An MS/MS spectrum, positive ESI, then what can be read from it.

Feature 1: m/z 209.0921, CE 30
70.0656 / 34% C4H8N+; 84.0813 / 96% C5H10N+; 87.0446 / 86% C4H7O2+; 100.0763 / 30% C5H10NO+; 110.0720 / 100%; 114.0920 / 46%
123.0641 / 32%; 123.0925 / 53% C7H11N2+; 148.1131 / 46%; 164.1193 / 82%; 177.0558 / 40%; 181.0985 / 32% C9H13N2O2+
191.0825 / 31% C10H11N2O2+; 191.0912 / 66%
Call: Likely formula C10H12N2O3 ([M+H]+, ion C10H13N2O3+). Estimated probability 0.72.

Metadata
MS platform: Thermo Orbitrap Exploris 480
Clinical group: healthy control
Extract: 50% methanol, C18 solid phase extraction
Material: feces
Sample: chromatography: Reversed phase; CORTECS UPLC T3 (50 x 2.1mm, 1.6um); condition: Control
Study: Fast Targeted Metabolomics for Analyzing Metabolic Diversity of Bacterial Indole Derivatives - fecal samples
